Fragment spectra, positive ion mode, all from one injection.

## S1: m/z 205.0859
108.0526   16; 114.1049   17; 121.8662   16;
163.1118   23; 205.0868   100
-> Composition C12H13O3+; not identified further. A better scan would help confirm this. Retention time: 27.4 min.

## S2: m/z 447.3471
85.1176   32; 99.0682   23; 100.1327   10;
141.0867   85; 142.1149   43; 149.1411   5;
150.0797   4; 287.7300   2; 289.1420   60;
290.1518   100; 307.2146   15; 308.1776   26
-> Ion formula probably C28H47O4+. Some main peaks are unassigned, so the spectrum may be mixed. Retention time: 27.0 min.

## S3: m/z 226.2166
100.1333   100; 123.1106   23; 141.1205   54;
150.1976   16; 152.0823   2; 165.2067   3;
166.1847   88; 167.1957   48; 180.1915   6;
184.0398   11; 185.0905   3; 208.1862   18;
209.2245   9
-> Ion formula probably C14H28NO+. A better scan would help confirm this. Some main peaks are unassigned, so the spectrum may be mixed. Retention time: 27.2 min.

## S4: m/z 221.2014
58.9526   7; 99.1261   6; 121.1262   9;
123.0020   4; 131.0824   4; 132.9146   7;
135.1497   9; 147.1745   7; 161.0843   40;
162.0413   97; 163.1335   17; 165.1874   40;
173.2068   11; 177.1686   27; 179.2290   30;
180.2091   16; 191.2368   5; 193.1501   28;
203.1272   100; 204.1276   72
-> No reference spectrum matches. No formula scored well. Retention time: 27.0 min.

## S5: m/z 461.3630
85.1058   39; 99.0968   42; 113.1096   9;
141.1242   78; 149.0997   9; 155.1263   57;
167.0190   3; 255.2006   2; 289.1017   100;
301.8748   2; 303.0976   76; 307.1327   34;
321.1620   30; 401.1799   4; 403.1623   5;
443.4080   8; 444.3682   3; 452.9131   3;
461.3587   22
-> Ion formula probably C29H49O4+. A better scan would help confirm this. Some main peaks are unassigned, so the spectrum may be mixed. Retention time: 26.5 min.

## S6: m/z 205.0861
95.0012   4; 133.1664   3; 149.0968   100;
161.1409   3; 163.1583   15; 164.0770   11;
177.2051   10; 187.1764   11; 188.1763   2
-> Ion formula probably C12H13O3+. Retention time: 26.9 min.
Structure candidates for C12H12O3 [M+H]+, most likely first: 4-ethyl-7-methoxycoumarin, CCc1cc(=O)oc2cc(OC)ccc12: 0.42; none of these: 0.58
Peak formulas, by exact mass: m/z 149.0968 C10H13O+ (loss of C2O2)

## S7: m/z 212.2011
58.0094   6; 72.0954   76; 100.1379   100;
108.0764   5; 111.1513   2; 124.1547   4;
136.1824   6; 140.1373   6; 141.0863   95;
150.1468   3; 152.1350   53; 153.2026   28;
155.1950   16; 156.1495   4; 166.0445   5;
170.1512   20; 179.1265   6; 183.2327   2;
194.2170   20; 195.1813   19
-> Ion formula probably C13H26NO+. Some main peaks are unassigned, so the spectrum may be mixed. Retention time: 26.9 min.

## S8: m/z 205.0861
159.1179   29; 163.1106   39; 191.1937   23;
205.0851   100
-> Ion formula probably C12H13O3+. A better scan would help confirm this. Retention time: 27.0 min.

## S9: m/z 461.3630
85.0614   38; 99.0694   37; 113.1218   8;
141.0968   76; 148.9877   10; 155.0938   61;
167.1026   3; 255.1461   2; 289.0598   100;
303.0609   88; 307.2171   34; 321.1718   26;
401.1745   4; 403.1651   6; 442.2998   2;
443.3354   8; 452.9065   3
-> Ion formula probably C29H49O4+. This ion alone may not settle the call. Some main peaks are unassigned, so the spectrum may be mixed. Retention time: 27.0 min.

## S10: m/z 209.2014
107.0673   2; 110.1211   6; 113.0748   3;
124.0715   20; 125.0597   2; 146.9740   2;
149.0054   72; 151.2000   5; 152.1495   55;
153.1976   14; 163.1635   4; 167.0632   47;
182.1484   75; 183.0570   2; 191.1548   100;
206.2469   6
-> Ion formula probably C13H25N2+. A better scan would help confirm this. Some main peaks are unassigned, so the spectrum may be mixed. Retention time: 27.3 min.

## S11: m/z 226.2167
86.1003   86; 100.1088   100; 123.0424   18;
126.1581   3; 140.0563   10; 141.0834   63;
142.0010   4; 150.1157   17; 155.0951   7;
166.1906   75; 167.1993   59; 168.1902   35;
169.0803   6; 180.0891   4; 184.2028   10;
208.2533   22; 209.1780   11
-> Ion formula probably C14H28NO+. A better scan would help confirm this. Some main peaks are unassigned, so the spectrum may be mixed. Retention time: 26.9 min.

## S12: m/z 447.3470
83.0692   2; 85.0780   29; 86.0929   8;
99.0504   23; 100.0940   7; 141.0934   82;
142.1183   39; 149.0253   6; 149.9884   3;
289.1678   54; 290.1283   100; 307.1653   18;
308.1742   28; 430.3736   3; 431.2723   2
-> Ion formula probably C28H47O4+. A better scan would help confirm this. Some main peaks are unassigned, so the spectrum may be mixed. Retention time: 27.3 min.

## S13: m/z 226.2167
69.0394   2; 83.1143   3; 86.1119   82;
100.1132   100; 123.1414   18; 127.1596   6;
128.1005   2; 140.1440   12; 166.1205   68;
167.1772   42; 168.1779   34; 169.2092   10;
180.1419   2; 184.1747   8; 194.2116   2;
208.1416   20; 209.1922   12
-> Ion formula probably C14H28NO+. A better scan would help confirm this. Retention time: 27.0 min.

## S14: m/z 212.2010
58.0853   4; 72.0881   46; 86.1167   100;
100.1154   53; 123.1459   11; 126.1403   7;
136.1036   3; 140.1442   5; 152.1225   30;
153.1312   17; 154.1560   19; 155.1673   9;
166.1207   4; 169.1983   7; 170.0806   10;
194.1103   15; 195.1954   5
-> Ion formula probably C13H26NO+. Some main peaks are unassigned, so the spectrum may be mixed. Retention time: 27.2 min.

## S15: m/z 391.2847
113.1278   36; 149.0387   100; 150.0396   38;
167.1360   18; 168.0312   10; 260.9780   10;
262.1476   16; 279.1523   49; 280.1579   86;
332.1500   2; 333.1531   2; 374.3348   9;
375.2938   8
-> Ion formula probably C24H39O4+. Some main peaks are unassigned, so the spectrum may be mixed. Retention time: 26.8 min.

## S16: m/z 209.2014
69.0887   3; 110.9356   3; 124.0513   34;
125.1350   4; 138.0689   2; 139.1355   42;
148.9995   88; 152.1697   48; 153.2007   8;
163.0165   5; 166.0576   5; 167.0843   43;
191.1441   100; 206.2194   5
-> Ion formula probably C13H25N2+. A better scan would help confirm this. Retention time: 26.9 min.

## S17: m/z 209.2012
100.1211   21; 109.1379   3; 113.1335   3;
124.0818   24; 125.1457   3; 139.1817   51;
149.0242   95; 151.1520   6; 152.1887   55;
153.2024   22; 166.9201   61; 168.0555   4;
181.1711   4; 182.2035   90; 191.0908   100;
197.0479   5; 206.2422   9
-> Ion formula probably C13H25N2+. A better scan would help confirm this. Some main peaks are unassigned, so the spectrum may be mixed. Retention time: 26.8 min.

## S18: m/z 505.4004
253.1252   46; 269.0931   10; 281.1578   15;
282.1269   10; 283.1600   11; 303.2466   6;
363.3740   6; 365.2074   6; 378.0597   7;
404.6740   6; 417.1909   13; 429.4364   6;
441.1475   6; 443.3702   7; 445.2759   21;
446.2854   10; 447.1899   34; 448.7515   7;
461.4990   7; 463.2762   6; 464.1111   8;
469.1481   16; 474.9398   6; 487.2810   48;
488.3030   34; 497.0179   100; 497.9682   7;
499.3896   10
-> Ion formula probably C30H53N2O4+. A better scan would help confirm this. Retention time: 26.8 min.

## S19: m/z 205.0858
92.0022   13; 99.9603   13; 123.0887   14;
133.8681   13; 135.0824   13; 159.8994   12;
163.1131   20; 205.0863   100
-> Ion formula probably C12H13O3+. A better scan would help confirm this. Retention time: 26.7 min.

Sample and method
Mass spectrometer: LTQ Velos ETD
Sample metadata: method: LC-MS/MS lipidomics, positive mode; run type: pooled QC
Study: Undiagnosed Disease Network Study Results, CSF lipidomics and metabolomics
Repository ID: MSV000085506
